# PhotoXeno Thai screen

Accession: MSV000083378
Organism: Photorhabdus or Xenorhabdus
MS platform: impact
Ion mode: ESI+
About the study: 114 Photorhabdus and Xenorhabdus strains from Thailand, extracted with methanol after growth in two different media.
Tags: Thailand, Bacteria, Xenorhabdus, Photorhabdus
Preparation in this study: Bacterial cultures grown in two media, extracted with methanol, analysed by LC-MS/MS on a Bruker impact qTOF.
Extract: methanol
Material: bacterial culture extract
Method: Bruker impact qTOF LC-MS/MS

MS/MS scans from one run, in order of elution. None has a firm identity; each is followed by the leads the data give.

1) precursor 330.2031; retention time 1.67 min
95.0577 ... 4% | 98.0581 ... 17% (C5H8NO+) | 110.0698 ... 13% (C5H8N3+) | 116.0694 ... 15% (C5H10NO2+) | 120.0801 ... 6% | 129.1033 ... 5% | 130.0502 ... 4% (C5H8NO3+) | 130.0846 ... 7% (C6H12NO2+) | 144.0804 ... 38% (C10H10N+) | 175.0350 ... 15% (C5H7N2O5+) | 183.1506 ... 10% | 187.1453 ... 5% (C14H19+) | 199.1070 ... 5% (C9H15N2O3+) | 211.1440 ... 4% (C11H19N2O2+) | 213.1241 ... 9% | 217.1183 ... 100% | 218.1207 ... 12% | 219.1263 ... 4% | 244.1674 ... 4% | 251.1021 ... 9% | 264.1313 ... 4% (C13H18N3O3+ (loss of C2H10O2))
Annotation?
Ion formula probably C15H28N3O5+. This scan alone may not settle the call.

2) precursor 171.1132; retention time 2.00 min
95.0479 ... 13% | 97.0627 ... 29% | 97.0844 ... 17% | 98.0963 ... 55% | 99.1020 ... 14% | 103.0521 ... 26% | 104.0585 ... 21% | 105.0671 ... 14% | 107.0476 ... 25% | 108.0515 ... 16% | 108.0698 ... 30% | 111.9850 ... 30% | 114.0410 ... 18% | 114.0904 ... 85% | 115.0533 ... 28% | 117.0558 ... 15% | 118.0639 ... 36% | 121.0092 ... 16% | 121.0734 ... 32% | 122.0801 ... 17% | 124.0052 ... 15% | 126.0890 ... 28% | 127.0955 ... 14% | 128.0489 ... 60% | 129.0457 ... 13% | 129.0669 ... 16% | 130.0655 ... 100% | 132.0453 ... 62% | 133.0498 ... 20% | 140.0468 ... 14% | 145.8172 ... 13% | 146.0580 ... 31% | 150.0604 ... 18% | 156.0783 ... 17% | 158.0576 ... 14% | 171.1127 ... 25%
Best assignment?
Ion formula probably C8H15N2O2+. This scan alone may not settle the call. Much of the strong signal is not assigned to this ion.

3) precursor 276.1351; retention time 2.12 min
103.0530 ... 8% (C8H7+) | 120.0798 ... 100% | 121.0836 ... 10% | 186.0914 ... 5% (C12H12NO+ (loss of C2H6N2O2)) | 231.1127 ... 12% (C13H15N2O2+ (loss of CH3NO))
Annotation?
[M+H]+ of C14H17N3O3; a weak lead is Cyclo(S-Phe-S-Gln), NC(=O)CCC1NC(=O)C(Cc2ccccc2)NC1=O or something close to it. Likely class: Carboxylic acids and derivatives.
Chance of each structure for C14H17N3O3 [M+H]+: 0.65 Cyclo(S-Phe-S-Gln), NC(=O)CCC1NC(=O)C(Cc2ccccc2)NC1=O; 0.35 not listed

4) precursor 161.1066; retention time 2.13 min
115.0531 ... 38% (C9H7+ (loss of CH6N2)) | 116.0579 ... 6% | 117.0572 ... 23% | 117.0682 ... 29% (C9H9+ (loss of CH4N2)) | 127.0534 ... 7% | 128.0493 ... 5% | 142.0642 ... 6% | 143.0722 ... 44% | 144.0798 ... 100% (C10H10N+ (loss of NH3)) | 145.0832 ... 11% | 155.0596 ... 10%
Best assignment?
[M+H]+ of C10H12N2, probably Tryptamine, NCCc1c[nH]c2ccccc12. Likely class: Indoles and derivatives.
Chance of each structure for C10H12N2 [M+H]+: 0.83 Tryptamine, NCCc1c[nH]c2ccccc12; 0.17 not listed

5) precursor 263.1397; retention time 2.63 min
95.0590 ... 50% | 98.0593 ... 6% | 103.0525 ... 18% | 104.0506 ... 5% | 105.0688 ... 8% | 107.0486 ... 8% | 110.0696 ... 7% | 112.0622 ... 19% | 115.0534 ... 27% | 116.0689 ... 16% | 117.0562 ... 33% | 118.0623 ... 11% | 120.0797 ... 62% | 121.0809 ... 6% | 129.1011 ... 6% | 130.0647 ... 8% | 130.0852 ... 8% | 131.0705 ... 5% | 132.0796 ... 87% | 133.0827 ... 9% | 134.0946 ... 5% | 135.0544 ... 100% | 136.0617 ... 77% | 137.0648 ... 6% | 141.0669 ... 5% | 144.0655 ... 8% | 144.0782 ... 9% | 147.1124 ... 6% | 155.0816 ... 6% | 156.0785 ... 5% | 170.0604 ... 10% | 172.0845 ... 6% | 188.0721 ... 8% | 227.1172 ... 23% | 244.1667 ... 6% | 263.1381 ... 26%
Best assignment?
Losses from the precursor: 2 H2O to 227.1172. Ranked ion formulas (unconfirmed): C11H23N2O3S+ (97% of fragment height); C14H19N2O3+ (94% of fragment height). Top candidate: [M+H]+ of C11H22N2O3S. Under C11H23N2O3S+: main product ions: 227.1172 C11H19N2OS+, 188.0721 C8H14NO2S+, 170.0604 C8H12NOS+, 155.0816 C7H11N2O2+, 147.1124 C6H15N2O2+, 144.0782 C10H10N+, 144.0655 C6H10NO3+, 141.0669 C11H9+, 135.0544 C7H7N2O+, 134.0946 C9H12N+, 132.0796 C9H10N+, 131.0705 C6H11O3+, 130.0852 C6H12NO2+, 130.0647 C9H8N+, 116.0689 C5H10NO2+, 115.0534 C9H7+, 107.0486 C7H7O+, 105.0688 C8H9+, 103.0525 C8H7+, 98.0593 C5H8NO+, 95.0590 C5H7N2+.

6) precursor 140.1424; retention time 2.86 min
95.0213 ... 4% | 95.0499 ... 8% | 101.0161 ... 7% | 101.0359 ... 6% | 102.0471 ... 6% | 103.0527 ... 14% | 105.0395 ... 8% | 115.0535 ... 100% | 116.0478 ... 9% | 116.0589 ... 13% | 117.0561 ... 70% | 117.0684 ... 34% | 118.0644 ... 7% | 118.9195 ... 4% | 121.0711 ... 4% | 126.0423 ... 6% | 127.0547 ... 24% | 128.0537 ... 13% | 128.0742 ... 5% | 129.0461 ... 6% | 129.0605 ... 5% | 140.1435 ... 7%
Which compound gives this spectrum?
Ion formula probably C9H18N+. Much of the strong signal is not assigned to this ion.

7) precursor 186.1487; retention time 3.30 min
95.0466 ... 6% (C6H7O+ (loss of C4H13NO)) | 95.0838 ... 6% (C7H11+ (loss of C3H9NO2)) | 97.9669 ... 7% | 98.0951 ... 34% (C6H12N+ (loss of C4H8O2)) | 99.0976 ... 5% | 109.0638 ... 7% (C7H9O+ (loss of C3H11NO)) | 112.1112 ... 11% (C7H14N+ (loss of C3H6O2)) | 113.0322 ... 5% | 114.0901 ... 5% (C6H12NO+ (loss of C4H8O)) | 115.0524 ... 8% | 115.0750 ... 6% (C6H11O2+ (loss of C4H9N)) | 116.0487 ... 6% | 117.0555 ... 5% | 117.0682 ... 5% | 123.1162 ... 17% (C9H15+ (loss of CH5NO2)) | 140.1427 ... 100% (C9H18N+ (loss of CH2O2)) | 141.1458 ... 12% | 143.0714 ... 8% | 144.0437 ... 12% | 144.0797 ... 21% | 145.0470 ... 4% | 145.0816 ... 4% | 183.0914 ... 4%
Best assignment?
C10H20NO2+; most likely C10H19NO2 as [M+H]+. No structure assigned. Likely class: Carboxylic acids and derivatives.

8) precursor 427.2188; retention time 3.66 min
98.0946 ... 14% (C6H12N+) | 102.0542 ... 8% (C4H8NO2+) | 110.0696 ... 15% (C5H8N3+) | 112.1109 ... 15% (C7H14N+) | 116.0694 ... 37% (C5H10NO2+) | 129.0643 ... 7% (C5H9N2O2+) | 129.1014 ... 15% | 130.0489 ... 19% (C5H8NO3+) | 132.1001 ... 9% (C6H14NO2+) | 133.0597 ... 16% (C4H9N2O3+) | 141.1386 ... 12% (C8H17N2+) | 147.0752 ... 27% (C5H11N2O3+) | 155.1171 ... 34% (C8H15N2O+) | 156.0762 ... 6% (C6H10N3O2+) | 157.0602 ... 8% (C6H9N2O3+) | 157.1329 ... 10% (C8H17N2O+) | 169.1333 ... 54% (C9H17N2O+) | 183.1121 ... 18% (C9H15N2O2+) | 183.1489 ... 12% (C10H19N2O+) | 197.1281 ... 100% (C10H17N2O2+) | 198.1303 ... 14% | 203.0660 ... 9% (C7H11N2O5+) | 205.0819 ... 8% | 211.1430 ... 11% (C11H19N2O2+) | 213.0876 ... 7% | 213.1236 ... 15% | 215.1386 ... 35% (C10H19N2O3+) | 217.1179 ... 7% (C9H17N2O4+) | 227.1019 ... 7% (C10H15N2O4+) | 229.1532 ... 7% (C11H21N2O3+) | 232.1277 ... 7% (C9H18N3O4+) | 243.1337 ... 8% | 244.1291 ... 71% | 245.1316 ... 13% | 296.1972 ... 9% | 330.1658 ... 8%
Identity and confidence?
Ion formula probably C19H31N4O7+.
